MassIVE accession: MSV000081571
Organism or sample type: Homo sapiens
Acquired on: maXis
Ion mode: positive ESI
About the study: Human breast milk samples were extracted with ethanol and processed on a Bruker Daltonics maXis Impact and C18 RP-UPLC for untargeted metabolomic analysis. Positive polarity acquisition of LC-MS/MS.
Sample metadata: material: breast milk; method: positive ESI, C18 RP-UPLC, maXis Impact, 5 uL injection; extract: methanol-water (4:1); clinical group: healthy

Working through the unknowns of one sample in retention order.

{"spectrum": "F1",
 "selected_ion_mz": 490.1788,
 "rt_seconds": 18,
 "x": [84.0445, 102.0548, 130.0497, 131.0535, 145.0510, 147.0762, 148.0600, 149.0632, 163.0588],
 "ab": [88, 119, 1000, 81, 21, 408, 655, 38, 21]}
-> Likely magnesium adduct ion: MgC17H30N4O11+. (p = 0.56)

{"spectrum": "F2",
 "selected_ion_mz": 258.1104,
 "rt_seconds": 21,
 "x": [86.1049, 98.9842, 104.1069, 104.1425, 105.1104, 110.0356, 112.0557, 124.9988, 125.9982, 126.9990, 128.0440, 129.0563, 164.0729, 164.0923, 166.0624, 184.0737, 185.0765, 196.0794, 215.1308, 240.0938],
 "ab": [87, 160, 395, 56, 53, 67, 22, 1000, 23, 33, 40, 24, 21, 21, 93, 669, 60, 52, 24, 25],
 "assignment": ["", "H4O4P+", "C5H14NO+", "", "", "", "", "C2H6O4P+", "", "", "", "", "", "", "C5H13NO3P+ (C3H8O3 lost)", "C5H15NO4P+ (C3H6O2 lost)", "", "", "", ""]}
-> Composition C8H21NO6P+; not identified further. Class: Glycerophospholipids. This scan alone may not settle the call. (p = 0.98)

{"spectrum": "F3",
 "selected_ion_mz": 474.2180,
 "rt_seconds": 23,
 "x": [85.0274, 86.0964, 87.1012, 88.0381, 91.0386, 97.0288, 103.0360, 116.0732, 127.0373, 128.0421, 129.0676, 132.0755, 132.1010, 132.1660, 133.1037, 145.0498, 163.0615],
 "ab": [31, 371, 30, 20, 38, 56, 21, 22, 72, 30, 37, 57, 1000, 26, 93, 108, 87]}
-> Small ions: 97.0288 C5H5O2+, 86.0964 C5H12N+. Often a marker: 86.0964 (leucine or isoleucine immonium); isomers are possible.

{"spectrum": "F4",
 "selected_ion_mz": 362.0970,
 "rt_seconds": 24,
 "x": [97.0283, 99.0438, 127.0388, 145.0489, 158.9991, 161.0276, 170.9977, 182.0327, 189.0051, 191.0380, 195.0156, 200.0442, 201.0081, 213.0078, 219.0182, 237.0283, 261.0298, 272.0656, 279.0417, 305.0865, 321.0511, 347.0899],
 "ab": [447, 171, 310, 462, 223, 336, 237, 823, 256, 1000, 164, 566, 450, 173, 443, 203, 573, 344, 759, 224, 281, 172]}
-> Mass differences fit C6H10O5 to 200.0442, C6H12O6 to 182.0327.

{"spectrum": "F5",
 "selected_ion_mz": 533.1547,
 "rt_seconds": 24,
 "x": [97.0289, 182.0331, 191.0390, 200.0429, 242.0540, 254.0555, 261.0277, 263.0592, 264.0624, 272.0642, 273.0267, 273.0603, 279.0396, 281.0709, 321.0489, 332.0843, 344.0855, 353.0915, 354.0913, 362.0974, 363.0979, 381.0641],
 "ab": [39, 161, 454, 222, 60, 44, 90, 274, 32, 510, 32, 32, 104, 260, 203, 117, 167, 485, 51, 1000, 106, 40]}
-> Mass differences fit C6H12O6 to 353.0915. Candidate ion formulas, none certain: C20H29N4O11S+, score 0.15.

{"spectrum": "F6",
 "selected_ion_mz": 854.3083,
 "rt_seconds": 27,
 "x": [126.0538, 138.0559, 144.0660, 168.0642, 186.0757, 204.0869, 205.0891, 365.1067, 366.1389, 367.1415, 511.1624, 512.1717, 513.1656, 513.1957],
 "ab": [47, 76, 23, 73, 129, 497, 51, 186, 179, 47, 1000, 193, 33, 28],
 "assignment": ["", "C7H8NO2+", "", "", "C8H12NO4+", "C8H14NO5+", "", "C14H21O11+", "C14H24NO10+", "", "", "C20H32O15+•", "", ""]}
-> Ion formula probably C32H56NO25+. Class: Organooxygen compounds. This scan alone may not settle the call. (p = 0.87)

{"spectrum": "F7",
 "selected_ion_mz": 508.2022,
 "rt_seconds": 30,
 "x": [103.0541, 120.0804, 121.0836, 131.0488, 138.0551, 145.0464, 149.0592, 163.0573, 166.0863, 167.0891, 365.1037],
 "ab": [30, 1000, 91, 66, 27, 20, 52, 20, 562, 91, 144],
 "assignment": ["", "C8H10N+", "", "C9H7O+", "", "", "C9H9O2+", "", "C9H12NO2+", "", ""]}
-> Ion formula probably C21H34NO13+. This ion alone may not settle the call. (p = 0.65)

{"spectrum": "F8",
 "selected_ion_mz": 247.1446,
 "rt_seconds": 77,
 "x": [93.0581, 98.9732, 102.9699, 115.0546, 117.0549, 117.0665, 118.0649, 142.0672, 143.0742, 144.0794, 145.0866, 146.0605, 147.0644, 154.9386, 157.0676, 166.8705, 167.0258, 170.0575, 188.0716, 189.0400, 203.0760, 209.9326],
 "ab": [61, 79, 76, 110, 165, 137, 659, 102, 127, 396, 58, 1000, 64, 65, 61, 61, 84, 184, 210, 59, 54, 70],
 "assignment": ["", "", "", "C9H7+", "", "C4H9N2O2+", "C8H8N+", "", "", "", "", "C9H8NO+", "", "", "", "", "", "", "", "", "", ""]}
-> Ion formula probably C14H19N2O2+. This scan alone may not settle the call. (p = 0.71)

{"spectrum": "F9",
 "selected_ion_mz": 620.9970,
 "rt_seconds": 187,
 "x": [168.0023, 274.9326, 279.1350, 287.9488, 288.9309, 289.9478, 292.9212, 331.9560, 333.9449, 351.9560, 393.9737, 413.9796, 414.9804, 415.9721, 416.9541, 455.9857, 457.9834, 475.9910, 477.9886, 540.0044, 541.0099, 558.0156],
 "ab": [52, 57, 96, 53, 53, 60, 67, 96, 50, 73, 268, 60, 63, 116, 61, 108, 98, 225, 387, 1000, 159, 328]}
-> Reads as inorganic or metal-containing ion. (p = 0.80)

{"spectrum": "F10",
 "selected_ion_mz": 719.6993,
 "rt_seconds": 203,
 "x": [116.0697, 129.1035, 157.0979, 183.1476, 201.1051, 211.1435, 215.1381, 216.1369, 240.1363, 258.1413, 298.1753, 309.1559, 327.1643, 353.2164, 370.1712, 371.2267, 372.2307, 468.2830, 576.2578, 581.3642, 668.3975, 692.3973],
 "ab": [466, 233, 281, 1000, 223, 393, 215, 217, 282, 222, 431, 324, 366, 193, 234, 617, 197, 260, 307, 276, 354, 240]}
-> No annotation.

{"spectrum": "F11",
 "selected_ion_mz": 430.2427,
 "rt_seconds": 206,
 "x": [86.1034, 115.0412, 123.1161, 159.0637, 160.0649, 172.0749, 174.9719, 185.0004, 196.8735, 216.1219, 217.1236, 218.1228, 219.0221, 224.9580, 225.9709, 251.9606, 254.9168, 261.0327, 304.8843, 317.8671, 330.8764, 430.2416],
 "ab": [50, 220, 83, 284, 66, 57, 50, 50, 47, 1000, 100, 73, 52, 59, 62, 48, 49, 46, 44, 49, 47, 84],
 "assignment": ["", "C8H5N+•", "C9H15+", "", "", "C11H10NO+", "", "", "", "C10H18NO4+", "", "", "", "", "", "", "", "", "", "", "", "precursor"]}
-> Ion formula probably C21H36NO8+. (p = 0.52)

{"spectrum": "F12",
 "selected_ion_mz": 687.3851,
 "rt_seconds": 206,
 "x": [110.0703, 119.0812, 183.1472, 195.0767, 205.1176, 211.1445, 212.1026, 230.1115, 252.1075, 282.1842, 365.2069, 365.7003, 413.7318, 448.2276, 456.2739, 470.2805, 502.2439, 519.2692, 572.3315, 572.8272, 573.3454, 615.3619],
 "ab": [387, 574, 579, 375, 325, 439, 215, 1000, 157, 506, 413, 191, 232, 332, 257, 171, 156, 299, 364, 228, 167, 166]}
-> Small ions: 119.0812 C4H11N2O2+.

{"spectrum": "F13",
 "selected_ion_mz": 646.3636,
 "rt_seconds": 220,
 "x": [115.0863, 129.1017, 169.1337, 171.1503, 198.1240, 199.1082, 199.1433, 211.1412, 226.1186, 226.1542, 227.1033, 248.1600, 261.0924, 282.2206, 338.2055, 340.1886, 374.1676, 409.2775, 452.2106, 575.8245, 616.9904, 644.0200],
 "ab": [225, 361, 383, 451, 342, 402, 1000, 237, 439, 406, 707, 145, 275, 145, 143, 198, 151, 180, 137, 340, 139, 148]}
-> Small ions: 169.1337 C9H17N2O+, 115.0863 C5H11N2O+.

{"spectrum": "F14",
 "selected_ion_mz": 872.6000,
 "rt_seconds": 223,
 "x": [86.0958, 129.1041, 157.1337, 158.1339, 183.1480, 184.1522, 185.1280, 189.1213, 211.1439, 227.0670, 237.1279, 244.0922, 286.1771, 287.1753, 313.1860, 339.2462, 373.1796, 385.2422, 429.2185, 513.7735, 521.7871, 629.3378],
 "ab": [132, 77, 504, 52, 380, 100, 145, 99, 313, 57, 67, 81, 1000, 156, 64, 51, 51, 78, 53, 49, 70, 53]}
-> Small ions: 157.1337 C8H17N2O+, 86.0958 C5H12N+.

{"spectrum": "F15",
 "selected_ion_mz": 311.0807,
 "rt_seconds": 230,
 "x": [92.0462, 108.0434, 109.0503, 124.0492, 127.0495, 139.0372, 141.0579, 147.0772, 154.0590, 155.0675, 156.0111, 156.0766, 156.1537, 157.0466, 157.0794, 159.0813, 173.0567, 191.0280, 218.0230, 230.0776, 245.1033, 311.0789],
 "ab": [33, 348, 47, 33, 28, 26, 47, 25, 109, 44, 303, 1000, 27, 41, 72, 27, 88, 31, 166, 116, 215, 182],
 "assignment": ["", "", "", "", "", "", "", "", "", "", "C6H6NO2S+", "C6H10N3O2+", "", "", "", "", "C6H9N2O4+", "", "C6H8N3O4S+ (C6H7N lost)", "", "C12H13N4O2+ (H2O2S lost)", "precursor"]}
-> [M+H]+ of C12H14N4O4S, probably Sulfadimethoxine, COc1cc(NS(=O)(=O)c2ccc(N)cc2)nc(OC)n1. (p = 0.77).
Possible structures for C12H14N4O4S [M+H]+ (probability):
  0.77 Sulfadimethoxine, COc1cc(NS(=O)(=O)c2ccc(N)cc2)nc(OC)n1
  0.09 sulphamoprine, COc1cc(OC)nc(NS(=O)(=O)c2ccc(N)cc2)n1
  0.05 Sulfadoxine, COc1ncnc(NS(=O)(=O)c2ccc(N)cc2)c1OC
  0.09 something else

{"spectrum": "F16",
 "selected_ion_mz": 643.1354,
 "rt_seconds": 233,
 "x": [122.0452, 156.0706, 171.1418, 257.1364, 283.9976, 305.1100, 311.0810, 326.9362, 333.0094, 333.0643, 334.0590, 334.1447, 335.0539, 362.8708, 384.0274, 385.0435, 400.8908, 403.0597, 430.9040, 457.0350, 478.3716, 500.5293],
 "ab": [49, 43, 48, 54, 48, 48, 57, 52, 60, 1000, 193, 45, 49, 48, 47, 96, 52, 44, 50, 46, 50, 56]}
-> Composition C24H28N8NaO8S2+; not identified further. This scan alone may not settle the call. (p = 0.95)

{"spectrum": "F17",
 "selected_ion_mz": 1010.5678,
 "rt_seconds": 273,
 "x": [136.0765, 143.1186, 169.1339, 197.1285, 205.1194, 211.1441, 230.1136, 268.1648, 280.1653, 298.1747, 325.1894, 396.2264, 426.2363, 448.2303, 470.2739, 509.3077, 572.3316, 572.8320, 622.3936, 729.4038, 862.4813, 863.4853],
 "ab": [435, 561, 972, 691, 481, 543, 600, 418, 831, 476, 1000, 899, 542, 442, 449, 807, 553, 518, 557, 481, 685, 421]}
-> Small ions: 169.1339 C9H17N2O+, 143.1186 C7H15N2O+, 136.0765 C8H10NO+. Often a marker: 136.0765 (tyrosine immonium); isomers are possible.

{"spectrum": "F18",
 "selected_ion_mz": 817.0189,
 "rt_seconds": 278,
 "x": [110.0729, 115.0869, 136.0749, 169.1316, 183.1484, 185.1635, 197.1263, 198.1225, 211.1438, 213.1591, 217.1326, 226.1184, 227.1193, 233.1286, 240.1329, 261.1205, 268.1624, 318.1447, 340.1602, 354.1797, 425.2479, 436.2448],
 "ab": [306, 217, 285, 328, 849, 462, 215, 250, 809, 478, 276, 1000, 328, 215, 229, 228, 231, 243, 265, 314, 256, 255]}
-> Small ions: 115.0869 C5H11N2O+.

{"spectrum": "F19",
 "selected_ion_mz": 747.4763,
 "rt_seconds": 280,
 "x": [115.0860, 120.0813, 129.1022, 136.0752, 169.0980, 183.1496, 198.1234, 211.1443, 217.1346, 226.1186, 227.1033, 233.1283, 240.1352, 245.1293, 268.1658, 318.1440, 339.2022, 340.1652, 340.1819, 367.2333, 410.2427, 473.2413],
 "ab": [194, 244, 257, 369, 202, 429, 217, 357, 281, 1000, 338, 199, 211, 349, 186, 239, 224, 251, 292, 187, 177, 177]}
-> Small ions: 120.0813 C8H10N+, 115.0860 C5H11N2O+. Often a marker: 120.0813 (phenylalanine immonium); isomers are possible.

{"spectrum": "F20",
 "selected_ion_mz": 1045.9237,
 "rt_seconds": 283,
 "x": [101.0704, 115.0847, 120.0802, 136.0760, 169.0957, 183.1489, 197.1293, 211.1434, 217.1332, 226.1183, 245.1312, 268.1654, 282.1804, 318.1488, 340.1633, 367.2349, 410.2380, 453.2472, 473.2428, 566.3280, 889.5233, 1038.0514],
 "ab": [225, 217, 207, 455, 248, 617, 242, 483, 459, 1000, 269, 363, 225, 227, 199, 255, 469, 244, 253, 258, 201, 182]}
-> Small ions: 136.0760 C8H10NO+, 120.0802 C8H10N+, 101.0704 C4H9N2O+. Often a marker: 136.0760 (tyrosine immonium), 120.0802 (phenylalanine immonium); isomers are possible.

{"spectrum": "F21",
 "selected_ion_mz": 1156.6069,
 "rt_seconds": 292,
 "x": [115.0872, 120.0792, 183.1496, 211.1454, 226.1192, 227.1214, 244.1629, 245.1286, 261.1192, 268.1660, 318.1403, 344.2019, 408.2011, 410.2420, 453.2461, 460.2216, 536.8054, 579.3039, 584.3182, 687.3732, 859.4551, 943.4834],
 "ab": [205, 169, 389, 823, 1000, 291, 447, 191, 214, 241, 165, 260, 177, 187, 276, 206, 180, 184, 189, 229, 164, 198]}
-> Small ions: 115.0872 C5H11N2O+.

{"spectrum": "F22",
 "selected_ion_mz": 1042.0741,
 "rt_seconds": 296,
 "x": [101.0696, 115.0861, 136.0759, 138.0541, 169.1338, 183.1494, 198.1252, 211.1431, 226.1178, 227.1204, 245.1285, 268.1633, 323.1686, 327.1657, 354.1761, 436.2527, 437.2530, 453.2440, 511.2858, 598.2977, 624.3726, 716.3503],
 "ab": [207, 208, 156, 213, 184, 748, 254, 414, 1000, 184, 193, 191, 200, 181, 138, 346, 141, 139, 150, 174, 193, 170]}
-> Small ions: 169.1338 C9H17N2O+, 136.0759 C8H10NO+, 115.0861 C5H11N2O+. Often a marker: 136.0759 (tyrosine immonium); isomers are possible.
